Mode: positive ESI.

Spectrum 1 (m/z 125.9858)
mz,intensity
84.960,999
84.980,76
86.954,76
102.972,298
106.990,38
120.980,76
Likely calcium adduct ion: CaC3H4NO2+. It comes off at 100 s.

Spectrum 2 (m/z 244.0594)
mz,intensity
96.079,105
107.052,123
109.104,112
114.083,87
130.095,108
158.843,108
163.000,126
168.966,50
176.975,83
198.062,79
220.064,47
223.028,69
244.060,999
Composition C11H11NNaO4+; not identified further. This ion alone may not settle the call. It comes off at 197 s.

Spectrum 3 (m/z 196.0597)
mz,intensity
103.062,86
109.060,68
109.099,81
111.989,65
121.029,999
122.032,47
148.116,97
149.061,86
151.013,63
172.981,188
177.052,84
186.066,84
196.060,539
Tentative composition C9H10NO4+. This scan alone may not settle the call. It comes off at 214 s.
Fragment ions: 196.060 = C9H10NO4+ (precursor); 121.029 = C7H5O2+ (loss of C2H5NO2)

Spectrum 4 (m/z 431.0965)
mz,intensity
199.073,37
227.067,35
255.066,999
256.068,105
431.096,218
Tentative composition C21H19O10+. This scan alone may not settle the call. It comes off at 222 s.
Ranked candidates for C21H18O10 [M+H]+: 33% daidzein-7-o-glucuronide, O=C(O)C1OC(Oc2ccc3c(=O)c(-c4ccc(O)cc4)coc3c2)C(O)C(O)C1O; 4% Daidzein 4'-O-glucuronide, O=C(O)C1OC(Oc2ccc(-c3coc4cc(O)ccc4c3=O)cc2)C(O)C(O)C1O; 63% none of these
Fragment ions: 431.096 = C21H19O10+ (precursor); 255.066 = C15H11O4+

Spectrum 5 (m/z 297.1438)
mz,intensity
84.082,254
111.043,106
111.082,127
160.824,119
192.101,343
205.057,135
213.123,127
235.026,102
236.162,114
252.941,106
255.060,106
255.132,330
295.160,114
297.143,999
Precursor loses C2H2O to 255.132. It comes off at 258 s.

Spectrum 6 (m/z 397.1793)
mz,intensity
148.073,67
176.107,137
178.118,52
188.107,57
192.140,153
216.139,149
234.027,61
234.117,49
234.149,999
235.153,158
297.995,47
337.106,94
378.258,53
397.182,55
Tentative composition C19H29N2O5S+. Class: Carboxylic acids and derivatives. It comes off at 266 s.
Fragment ions: 397.182 = C19H29N2O5S+ (precursor); 234.149 = C14H20NO2+; 234.117 = C10H20NO3S+; 216.139 = C14H18NO+; 192.140 = C12H18NO+; 188.107 = C12H14NO+; 176.107 = C11H14NO+

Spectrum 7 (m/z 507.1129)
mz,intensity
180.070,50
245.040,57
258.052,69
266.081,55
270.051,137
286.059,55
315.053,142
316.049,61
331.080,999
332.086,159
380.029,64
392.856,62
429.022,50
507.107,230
Likely formula C23H22O13 ([M+H]+, ion C23H23O13+). Class: Flavonoids. It comes off at 278 s.
Fragment ions: 331.080 = C17H15O7+

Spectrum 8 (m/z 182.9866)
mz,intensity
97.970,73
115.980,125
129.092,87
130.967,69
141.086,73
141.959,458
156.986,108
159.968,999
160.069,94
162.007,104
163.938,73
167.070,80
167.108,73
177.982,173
Likely inorganic or metal-containing ion. It comes off at 312 s.

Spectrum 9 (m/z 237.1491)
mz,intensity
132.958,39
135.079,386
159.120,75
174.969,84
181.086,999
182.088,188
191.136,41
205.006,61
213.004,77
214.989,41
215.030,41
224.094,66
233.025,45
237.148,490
Tentative composition C14H21O3+. The call may need more than this one scan. It comes off at 317 s.
Fragment ions: 237.148 = C14H21O3+ (precursor); 181.086 = C10H13O3+ (loss of C4H8)

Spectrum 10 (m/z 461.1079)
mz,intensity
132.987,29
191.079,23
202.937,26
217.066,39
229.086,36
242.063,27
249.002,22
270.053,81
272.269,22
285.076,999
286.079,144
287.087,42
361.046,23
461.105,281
Likely formula C22H20O11 ([M+H]+, ion C22H21O11+). This scan alone may not settle the call. It comes off at 317 s.
Fragment ions: 461.105 = C22H21O11+ (precursor); 285.076 = C16H13O5+

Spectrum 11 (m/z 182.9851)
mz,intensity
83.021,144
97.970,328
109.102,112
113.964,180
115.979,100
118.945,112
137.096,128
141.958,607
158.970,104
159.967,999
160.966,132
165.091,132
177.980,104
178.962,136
Likely inorganic or metal-containing ion. It comes off at 339 s.

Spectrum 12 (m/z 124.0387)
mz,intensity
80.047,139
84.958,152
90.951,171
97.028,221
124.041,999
Tentative composition C6H6NO2+. It comes off at 397 s.

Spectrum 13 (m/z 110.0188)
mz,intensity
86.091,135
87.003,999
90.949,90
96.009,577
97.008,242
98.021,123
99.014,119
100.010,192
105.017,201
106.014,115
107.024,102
Not annotated. It comes off at 420 s.

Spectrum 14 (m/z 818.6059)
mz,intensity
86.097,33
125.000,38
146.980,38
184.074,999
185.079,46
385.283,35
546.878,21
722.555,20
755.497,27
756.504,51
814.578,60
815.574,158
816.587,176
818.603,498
Likely formula C48H84NO7P ([M+H]+, ion C48H85NO7P+). Class: Glycerophospholipids. It comes off at 683 s.
Fragment ions: 818.603 = C48H85NO7P+ (precursor); 184.074 = C5H15NO4P+

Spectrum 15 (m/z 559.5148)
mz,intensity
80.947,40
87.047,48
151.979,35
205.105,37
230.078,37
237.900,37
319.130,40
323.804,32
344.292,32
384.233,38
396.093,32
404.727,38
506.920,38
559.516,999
Tentative composition C34H68N2NaO2+. This ion alone may not settle the call. It comes off at 715 s.

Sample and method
Sample origin: Mus musculus
Acquired on: Bruker impact HD (Q-TOF)
Time: embryonic day 17.5
Material: urine
Study: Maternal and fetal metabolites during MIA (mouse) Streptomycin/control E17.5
